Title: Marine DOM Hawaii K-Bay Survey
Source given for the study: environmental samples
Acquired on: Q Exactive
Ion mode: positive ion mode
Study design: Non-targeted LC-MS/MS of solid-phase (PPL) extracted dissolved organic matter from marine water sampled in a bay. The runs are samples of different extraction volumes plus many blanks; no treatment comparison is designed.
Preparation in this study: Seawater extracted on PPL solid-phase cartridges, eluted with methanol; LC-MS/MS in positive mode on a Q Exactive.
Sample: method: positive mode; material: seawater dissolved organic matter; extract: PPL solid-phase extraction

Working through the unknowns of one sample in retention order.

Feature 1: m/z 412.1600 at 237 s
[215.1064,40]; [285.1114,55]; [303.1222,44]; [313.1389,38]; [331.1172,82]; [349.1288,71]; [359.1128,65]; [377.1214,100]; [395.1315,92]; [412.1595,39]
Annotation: Likely formula C19H22O9 ([M+NH4]+, ion C19H26NO9+). Estimated probability 0.87.
Peak assignments: m/z 215.1064 C14H15O2+ loss of C5H11NO7; m/z 285.1114 C17H17O4+ loss of C2H9NO5; m/z 303.1222 C17H19O5+ loss of C2H7NO4; m/z 331.1172 C18H19O6+ loss of CH7NO3; m/z 349.1288 C18H21O7+ loss of CH5NO2; m/z 359.1128 C19H19O7+ loss of 2 H2O + NH3; m/z 377.1214 C19H21O8+ loss of H2O + NH3; m/z 395.1315 C19H23O9+ loss of NH3; m/z 412.1595 C19H26NO9+ (precursor)

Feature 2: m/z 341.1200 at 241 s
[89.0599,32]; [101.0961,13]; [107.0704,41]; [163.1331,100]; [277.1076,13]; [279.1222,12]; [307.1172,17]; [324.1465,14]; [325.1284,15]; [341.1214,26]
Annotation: Low-mass fragments fit 163.1331 C8H19O3+, 107.0704 C4H11O3+, 89.0599 C4H9O2+. Possible markers: 89.0599 (polyethylene glycol unit).

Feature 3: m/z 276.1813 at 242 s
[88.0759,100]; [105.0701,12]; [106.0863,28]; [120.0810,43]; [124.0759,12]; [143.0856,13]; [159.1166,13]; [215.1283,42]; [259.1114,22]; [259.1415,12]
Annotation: Likely formula C13H25NO5 ([M+H]+, ion C13H26NO5+). A better scan would help confirm this. Estimated probability 0.81.
Peak assignments: m/z 88.0759 C4H10NO+ loss of C9H16O4; m/z 105.0701 C8H9+ loss of C5H17NO5; m/z 106.0863 C4H12NO2+ loss of C9H14O3; m/z 120.0810 C8H10N+ loss of C5H16O5; m/z 124.0759 C7H10NO+ loss of C6H16O4; m/z 143.0856 C11H11+ loss of C2H15NO5; m/z 159.1166 C12H15+ loss of CH11NO5; m/z 215.1283 C11H19O4+ loss of C2H7NO
Structure candidates for C13H25NO5 [M+H]+, most likely first: O=C(O)CCCCCCCC(=O)OCCNCCO (in silico), p=16%; none of these, p=84%

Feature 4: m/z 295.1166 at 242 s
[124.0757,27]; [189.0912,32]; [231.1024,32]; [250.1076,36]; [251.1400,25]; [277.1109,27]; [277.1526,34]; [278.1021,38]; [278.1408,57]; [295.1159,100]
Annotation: Ion formula probably C15H19O6+. Estimated probability 0.77.
Peak assignments: m/z 189.0912 C12H13O2+ loss of C3H6O4; m/z 231.1024 C14H15O3+ loss of CH2O2 + H2O; m/z 295.1159 C15H19O6+ (precursor)

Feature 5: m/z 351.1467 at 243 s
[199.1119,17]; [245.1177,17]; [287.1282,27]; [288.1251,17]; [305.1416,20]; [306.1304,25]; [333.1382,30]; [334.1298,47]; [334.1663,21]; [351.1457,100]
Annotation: Mass differences fit H2O to 333.1382, CH2O2 to 305.1416.

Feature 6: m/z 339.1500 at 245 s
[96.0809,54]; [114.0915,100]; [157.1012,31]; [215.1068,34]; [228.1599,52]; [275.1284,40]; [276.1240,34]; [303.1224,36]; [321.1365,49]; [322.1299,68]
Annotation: Low-mass fragments fit 157.1012 C12H13+, 96.0809 C6H10N+.

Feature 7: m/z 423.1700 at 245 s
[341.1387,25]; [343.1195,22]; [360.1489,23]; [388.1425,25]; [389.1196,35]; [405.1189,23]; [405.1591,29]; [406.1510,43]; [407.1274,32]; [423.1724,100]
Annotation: Mass differences fit H2O to 405.1591.

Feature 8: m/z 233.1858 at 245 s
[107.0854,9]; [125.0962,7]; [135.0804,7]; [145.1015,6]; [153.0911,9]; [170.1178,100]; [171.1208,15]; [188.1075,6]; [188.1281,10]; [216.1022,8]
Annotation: Likely formula C11H21NO3 ([M+NH4]+, ion C11H25N2O3+). Estimated probability 0.83.
Peak assignments: m/z 107.0854 C8H11+ loss of C3H14N2O3; m/z 125.0962 C8H13O+ loss of C3H12N2O2; m/z 170.1178 C9H16NO2+ loss of C2H9NO; m/z 188.1281 C9H18NO3+ loss of C2H7N
Structure candidates for C11H21NO3 [M+NH4]+, most likely first: ethyl 9-amino-9-oxononanoate, CCOC(=O)CCCCCCCC(N)=O, p=41%; CN(C)C(=O)CCCCCCCC(=O)O (in silico), p=3%; none of these, p=56%

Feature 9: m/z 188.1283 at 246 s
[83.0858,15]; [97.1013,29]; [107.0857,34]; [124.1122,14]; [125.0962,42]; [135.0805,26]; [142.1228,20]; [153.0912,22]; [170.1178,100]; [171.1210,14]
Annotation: Tentatively 9-amino-9-oxononanoic acid, NC(=O)CCCCCCCC(=O)O (C9H17NO3, [M+H]+). Estimated probability 0.53.
Peak assignments: m/z 83.0858 C6H11+ loss of C3H7NO3; m/z 97.1013 C7H13+ loss of C2H5NO3; m/z 107.0857 C8H11+ loss of CH7NO3; m/z 124.1122 C8H14N+ loss of CH2O2 + H2O; m/z 125.0962 C8H13O+ loss of CH5NO2; m/z 135.0805 C9H11O+ loss of 2 H2O + NH3; m/z 142.1228 C8H16NO+ loss of CH2O2; m/z 153.0912 C9H13O2+ loss of H2O + NH3; m/z 170.1178 C9H16NO2+ loss of H2O
Structure candidates for C9H17NO3 [M+H]+, most likely first: 9-amino-9-oxononanoic acid, NC(=O)CCCCCCCC(=O)O, p=53%; 8-amino-7-oxononanoic acid, CC(N)C(=O)CCCCCC(=O)O, p=7%; 8-amino-2-methyl-8-oxooctanoic acid, CC(CCCCCC(N)=O)C(=O)O, p=5%; none of these, p=35%

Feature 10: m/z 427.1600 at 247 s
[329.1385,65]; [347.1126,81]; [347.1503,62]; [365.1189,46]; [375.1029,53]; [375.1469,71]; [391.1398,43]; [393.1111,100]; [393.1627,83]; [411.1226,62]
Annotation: Mass differences fit 2 H2O to 391.1398.

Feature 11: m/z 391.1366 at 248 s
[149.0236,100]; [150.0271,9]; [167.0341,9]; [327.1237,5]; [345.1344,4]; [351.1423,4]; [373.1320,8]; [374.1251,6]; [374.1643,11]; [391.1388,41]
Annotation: Formula candidates: C20H23O8+ 0.16.

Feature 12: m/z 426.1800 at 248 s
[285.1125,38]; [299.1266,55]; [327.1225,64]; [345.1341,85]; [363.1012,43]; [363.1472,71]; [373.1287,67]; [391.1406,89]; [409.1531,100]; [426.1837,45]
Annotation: Probably not a sample metabolite as such: calcium adduct ion, CaC16H35N2O6Cl+. Estimated probability 0.56.

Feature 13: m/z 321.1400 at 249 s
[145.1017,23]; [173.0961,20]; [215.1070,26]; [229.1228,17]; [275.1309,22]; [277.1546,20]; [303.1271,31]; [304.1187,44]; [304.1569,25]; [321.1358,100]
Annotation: Likely metal adduct ion. Estimated probability 0.56.

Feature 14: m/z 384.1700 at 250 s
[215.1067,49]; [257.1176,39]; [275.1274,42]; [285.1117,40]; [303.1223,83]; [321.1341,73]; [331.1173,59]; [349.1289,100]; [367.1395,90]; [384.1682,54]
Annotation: Probably not a sample metabolite as such: calcium adduct ion, CaC18H29N2O3Na+. Estimated probability 0.63.

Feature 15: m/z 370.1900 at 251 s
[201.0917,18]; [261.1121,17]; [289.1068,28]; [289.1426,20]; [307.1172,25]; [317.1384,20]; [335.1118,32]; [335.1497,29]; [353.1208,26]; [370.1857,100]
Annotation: Likely metal adduct ion. Estimated probability 0.59.

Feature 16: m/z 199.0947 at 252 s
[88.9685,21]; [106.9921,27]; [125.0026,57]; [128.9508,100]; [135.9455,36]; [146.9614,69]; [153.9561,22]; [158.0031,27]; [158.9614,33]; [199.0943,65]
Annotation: Ion formula probably C8H16NaO4+. Another ion of the same compound would help confirm this. Much of the strong signal is not assigned to this ion.

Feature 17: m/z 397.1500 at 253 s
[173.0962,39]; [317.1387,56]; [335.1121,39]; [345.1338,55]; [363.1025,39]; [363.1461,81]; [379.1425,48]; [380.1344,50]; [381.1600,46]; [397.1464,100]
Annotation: Likely metal adduct ion. Estimated probability 0.77.

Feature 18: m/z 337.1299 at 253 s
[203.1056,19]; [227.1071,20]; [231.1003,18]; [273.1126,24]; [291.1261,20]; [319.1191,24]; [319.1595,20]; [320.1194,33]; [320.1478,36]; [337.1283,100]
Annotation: Ion formula probably C17H21O7+. A better scan would help confirm this. Estimated probability 0.65.
Peak assignments: m/z 203.1056 C13H15O2+ loss of C4H6O5; m/z 227.1071 C15H15O2+ loss of C2H6O5; m/z 231.1003 C14H15O3+ loss of C3H6O4; m/z 273.1126 C16H17O4+ loss of CH2O2 + H2O; m/z 319.1191 C17H19O6+ loss of H2O; m/z 337.1283 C17H21O7+ (precursor)

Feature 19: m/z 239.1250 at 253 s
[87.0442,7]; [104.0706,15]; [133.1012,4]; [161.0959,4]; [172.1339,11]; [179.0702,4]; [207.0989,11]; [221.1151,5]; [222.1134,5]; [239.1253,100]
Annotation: Ion formula probably C11H20NaO4+. The call may need more than this one scan.

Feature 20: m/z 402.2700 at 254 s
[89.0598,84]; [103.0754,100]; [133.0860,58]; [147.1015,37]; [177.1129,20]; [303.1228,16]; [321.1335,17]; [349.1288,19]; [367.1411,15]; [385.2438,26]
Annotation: Tentatively COCCOCCOCCOCCOCCOCCOCCOCCO or a related isomer (C17H36O9, [M+NH4]+). Estimated probability 0.52.
Peak assignments: m/z 89.0598 C4H9O2+; m/z 103.0754 C5H11O2+; m/z 133.0860 C6H13O3+; m/z 147.1015 C7H15O3+; m/z 177.1129 C8H17O4+; m/z 385.2438 C17H37O9+ loss of NH3
Structure candidates for C17H36O9 [M+NH4]+, most likely first: COCCOCCOCCOCCOCCOCCOCCOCCO, p=35%; none of these, p=65%

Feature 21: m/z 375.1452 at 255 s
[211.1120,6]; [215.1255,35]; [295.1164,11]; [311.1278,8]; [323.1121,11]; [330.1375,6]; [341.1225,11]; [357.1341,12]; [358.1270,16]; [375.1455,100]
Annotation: Ion formula probably C20H23O7+. A better scan would help confirm this. Estimated probability 0.82.
Peak assignments: m/z 211.1120 C15H15O+ loss of C5H8O6; m/z 295.1164 C15H19O6+ loss of C5H4O; m/z 311.1278 C19H19O4+ loss of CH2O2 + H2O; m/z 323.1121 C16H19O7+ loss of C4H4; m/z 357.1341 C20H21O6+ loss of H2O; m/z 375.1455 C20H23O7+ (precursor)

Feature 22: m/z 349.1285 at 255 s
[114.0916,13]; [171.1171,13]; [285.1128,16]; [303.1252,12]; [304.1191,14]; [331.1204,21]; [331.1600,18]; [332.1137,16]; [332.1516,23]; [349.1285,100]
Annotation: Ion formula probably C18H21O7+. Estimated probability 0.58.
Peak assignments: m/z 171.1171 C13H15+ loss of C5H6O7; m/z 285.1128 C17H17O4+ loss of CH2O2 + H2O; m/z 349.1285 C18H21O7+ (precursor)

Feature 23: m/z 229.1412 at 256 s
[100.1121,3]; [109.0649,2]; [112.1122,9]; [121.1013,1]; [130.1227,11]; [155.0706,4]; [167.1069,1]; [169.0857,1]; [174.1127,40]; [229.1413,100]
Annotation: Ion formula probably C10H22NaO4+. Another ion of the same compound would help confirm this.

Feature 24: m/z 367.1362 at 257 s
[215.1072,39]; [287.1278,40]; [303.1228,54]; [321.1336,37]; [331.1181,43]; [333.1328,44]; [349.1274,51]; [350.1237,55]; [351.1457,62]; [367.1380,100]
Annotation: Ion formula probably C18H23O8+. A better scan would help confirm this. Estimated probability 0.83.
Peak assignments: m/z 215.1072 C14H15O2+ loss of C4H8O6; m/z 287.1278 C17H19O4+ loss of CH4O4; m/z 303.1228 C17H19O5+ loss of CH2O2 + H2O; m/z 321.1336 C17H21O6+ loss of CH2O2; m/z 331.1181 C18H19O6+ loss of 2 H2O; m/z 349.1274 C18H21O7+ loss of H2O; m/z 367.1380 C18H23O8+ (precursor)

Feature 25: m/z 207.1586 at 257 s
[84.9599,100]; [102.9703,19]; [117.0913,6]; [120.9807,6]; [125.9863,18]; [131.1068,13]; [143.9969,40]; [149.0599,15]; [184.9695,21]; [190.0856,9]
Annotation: Likely formula C10H22O4 ([M+H]+, ion C10H23O4+). Much of the strong signal is not assigned to this ion.

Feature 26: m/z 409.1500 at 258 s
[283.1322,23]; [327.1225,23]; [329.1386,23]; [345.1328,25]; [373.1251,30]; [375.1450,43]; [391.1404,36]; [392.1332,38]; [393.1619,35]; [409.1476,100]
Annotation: Likely formula C20H24O9 ([M+H]+, ion C20H25O9+). A better scan would help confirm this. Estimated probability 0.91.
Peak assignments: m/z 283.1322 C18H19O3+ loss of C2H6O6; m/z 327.1225 C19H19O5+ loss of CH6O4; m/z 329.1386 C19H21O5+ loss of CH4O4; m/z 345.1328 C19H21O6+ loss of CH2O2 + H2O; m/z 391.1404 C20H23O8+ loss of H2O; m/z 409.1476 C20H25O9+ (precursor)
Structure candidates for C20H24O9 [M+H]+, most likely first: Eurycomanone, C=C1C(O)C2(O)OCC34C(CC5C(C)=CC(=O)C(O)C5(C)C23)OC(=O)C(O)C14O, p=40%; CC1=CC(=O)C(O)C2(C)C1CC1OC(=O)C(O)C3(O)C(C)C4(O)C(=O)OCC13C42, p=17%; CC1C(=O)OC2C(O)C34C5CC(C(C)(C)C)C36CC(=O)OC6OC4(C(=O)O5)C12O, p=3%; none of these, p=40%

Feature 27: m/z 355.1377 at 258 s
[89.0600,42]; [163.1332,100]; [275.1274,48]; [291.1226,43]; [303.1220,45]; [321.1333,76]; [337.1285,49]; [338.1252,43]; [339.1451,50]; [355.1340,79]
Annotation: Formula candidates: C17H23O8+ 0.84. The first would be C17H22O8 as [M+H]+. Under C17H23O8+: peaks explained: 337.1285 C17H21O7+, 291.1226 C16H19O5+, 275.1274 C16H19O4+, 89.0600 C4H9O2+. Mass differences fit H2O to 337.1285, CH2O2 + H2O to 291.1226.

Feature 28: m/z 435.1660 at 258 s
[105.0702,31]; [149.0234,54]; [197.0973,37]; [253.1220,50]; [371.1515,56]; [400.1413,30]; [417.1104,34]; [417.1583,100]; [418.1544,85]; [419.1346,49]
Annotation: Mass differences fit CH2O2 + H2O to 371.1515. Low-mass fragments fit 105.0702 C8H9+.

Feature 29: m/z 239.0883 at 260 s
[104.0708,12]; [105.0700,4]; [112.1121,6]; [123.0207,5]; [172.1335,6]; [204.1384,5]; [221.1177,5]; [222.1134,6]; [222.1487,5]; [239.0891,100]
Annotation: Ion formula probably C10H16NaO5+. A better scan would help confirm this.

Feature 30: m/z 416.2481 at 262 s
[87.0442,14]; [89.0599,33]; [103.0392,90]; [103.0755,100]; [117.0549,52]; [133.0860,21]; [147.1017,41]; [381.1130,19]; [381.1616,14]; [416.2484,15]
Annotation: Tentatively COC(=O)COCCOCCOCCOCCOCCOCCOCCO or a related isomer (C17H34O10, [M+NH4]+). Estimated probability 0.51.
Peak assignments: m/z 87.0442 C4H7O2+; m/z 89.0599 C4H9O2+; m/z 103.0392 C4H7O3+; m/z 103.0755 C5H11O2+; m/z 117.0549 C5H9O3+; m/z 133.0860 C6H13O3+; m/z 147.1017 C7H15O3+; m/z 416.2484 C17H38NO10+ (precursor)
Structure candidates for C17H34O10 [M+NH4]+, most likely first: COC(=O)COCCOCCOCCOCCOCCOCCOCCO, p=34%; none of these, p=66%
